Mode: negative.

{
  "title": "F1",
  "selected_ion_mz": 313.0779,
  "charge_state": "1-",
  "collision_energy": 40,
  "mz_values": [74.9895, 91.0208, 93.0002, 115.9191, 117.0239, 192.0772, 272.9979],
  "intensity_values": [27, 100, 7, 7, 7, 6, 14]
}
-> Formula candidates: C15H13N4O2S-, score 0.08. Elutes at 11.0 min.

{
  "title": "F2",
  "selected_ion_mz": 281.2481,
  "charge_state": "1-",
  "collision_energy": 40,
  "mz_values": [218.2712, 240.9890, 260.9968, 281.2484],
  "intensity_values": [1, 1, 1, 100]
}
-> The ion is C18H33O2-. A better scan would help confirm this. Elutes at 11.0 min.

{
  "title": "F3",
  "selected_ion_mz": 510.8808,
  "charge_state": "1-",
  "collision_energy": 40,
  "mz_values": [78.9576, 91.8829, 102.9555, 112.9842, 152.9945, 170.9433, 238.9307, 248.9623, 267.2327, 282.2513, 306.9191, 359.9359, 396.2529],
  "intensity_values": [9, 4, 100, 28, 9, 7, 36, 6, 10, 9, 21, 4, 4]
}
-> Reads as inorganic or metal-containing ion. Elutes at 11.0 min.

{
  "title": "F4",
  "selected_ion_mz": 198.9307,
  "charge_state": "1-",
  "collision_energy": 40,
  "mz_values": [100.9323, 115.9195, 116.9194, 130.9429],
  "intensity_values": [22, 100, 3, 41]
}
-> Reads as inorganic or metal-containing ion. Elutes at 11.0 min.

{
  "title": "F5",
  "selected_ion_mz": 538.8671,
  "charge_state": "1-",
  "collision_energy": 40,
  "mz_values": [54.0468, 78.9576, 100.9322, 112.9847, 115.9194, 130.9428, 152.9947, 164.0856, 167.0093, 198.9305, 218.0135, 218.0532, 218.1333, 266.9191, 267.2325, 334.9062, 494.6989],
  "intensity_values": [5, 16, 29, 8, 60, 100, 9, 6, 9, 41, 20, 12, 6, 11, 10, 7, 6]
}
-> Reads as inorganic or metal-containing ion. Elutes at 11.0 min.

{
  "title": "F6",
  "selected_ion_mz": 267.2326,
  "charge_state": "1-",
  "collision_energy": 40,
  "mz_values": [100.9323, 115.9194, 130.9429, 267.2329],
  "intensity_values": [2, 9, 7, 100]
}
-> The ion is C17H31O2-. May be an in-source fragment. Elutes at 11.0 min.

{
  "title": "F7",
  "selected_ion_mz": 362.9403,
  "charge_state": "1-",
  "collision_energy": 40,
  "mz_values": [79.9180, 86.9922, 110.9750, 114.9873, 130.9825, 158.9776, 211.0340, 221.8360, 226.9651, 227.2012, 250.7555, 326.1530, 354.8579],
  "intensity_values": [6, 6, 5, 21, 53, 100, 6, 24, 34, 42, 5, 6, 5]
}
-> Reads as inorganic or metal-containing ion. Elutes at 11.0 min.

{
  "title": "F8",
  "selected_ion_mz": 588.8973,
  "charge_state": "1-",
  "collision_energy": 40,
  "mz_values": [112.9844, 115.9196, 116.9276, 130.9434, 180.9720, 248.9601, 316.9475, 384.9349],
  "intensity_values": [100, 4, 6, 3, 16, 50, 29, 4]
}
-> Reads as inorganic or metal-containing ion. Elutes at 11.0 min.

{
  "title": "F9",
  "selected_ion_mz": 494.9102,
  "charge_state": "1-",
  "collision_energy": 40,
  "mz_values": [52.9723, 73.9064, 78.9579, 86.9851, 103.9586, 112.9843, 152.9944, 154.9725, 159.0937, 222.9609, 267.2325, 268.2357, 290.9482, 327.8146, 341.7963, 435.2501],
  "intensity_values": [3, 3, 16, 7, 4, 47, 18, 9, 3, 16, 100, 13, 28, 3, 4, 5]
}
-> Reads as inorganic or metal-containing ion. The spectrum may be mixed. Elutes at 11.0 min.

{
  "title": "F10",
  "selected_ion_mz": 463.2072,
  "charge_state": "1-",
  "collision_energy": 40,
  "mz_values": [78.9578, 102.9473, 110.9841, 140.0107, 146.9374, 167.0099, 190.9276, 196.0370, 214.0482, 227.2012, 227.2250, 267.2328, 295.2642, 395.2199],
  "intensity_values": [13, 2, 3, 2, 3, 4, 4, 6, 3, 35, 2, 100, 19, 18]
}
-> Ion formula probably C19H37NaO9P-. This ion alone may not settle the call. The spectrum may be mixed. Elutes at 11.0 min.
Peak formulas, by exact mass: 78.9578 O3P-; 227.2012 C14H27O2-; 267.2328 C17H31O2-; 395.2199 C18H36O7P- (loss of CHNaO2)

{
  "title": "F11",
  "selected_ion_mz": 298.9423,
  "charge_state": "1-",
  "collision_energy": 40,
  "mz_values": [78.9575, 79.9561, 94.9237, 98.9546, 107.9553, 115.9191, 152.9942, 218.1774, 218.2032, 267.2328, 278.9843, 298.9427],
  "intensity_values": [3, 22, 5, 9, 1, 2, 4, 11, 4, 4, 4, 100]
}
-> Reads as inorganic or metal-containing ion. Elutes at 11.0 min.

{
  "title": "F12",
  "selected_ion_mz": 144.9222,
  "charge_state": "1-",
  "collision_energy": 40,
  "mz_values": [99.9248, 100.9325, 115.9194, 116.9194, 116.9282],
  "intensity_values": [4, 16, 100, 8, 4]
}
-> Reads as inorganic or metal-containing ion. Elutes at 11.0 min.

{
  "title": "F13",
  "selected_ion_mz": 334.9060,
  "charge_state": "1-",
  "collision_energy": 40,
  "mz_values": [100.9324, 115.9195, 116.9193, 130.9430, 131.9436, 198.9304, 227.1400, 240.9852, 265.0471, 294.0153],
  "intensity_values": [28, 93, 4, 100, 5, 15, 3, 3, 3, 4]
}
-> Reads as inorganic or metal-containing ion. Elutes at 11.0 min.

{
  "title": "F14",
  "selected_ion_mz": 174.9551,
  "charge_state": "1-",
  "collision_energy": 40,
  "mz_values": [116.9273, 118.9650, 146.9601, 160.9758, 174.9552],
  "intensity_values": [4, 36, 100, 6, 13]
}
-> Reads as calcium adduct ion (CaC3H3O6-). Elutes at 11.0 min.

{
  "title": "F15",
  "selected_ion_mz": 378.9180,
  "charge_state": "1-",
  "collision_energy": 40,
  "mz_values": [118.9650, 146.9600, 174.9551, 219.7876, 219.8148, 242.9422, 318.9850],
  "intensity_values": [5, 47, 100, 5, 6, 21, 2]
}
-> Reads as inorganic or metal-containing ion. Elutes at 11.0 min.

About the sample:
Species: Edwardsiella tarda
MS platform: Agilent 6470A
Sample metadata: medium: M9 minimal medium; material: Bacterial cells; time: 5 h; treatment: control (no arginine); strain: ATCC 15947; sample source: Wild-type
Project: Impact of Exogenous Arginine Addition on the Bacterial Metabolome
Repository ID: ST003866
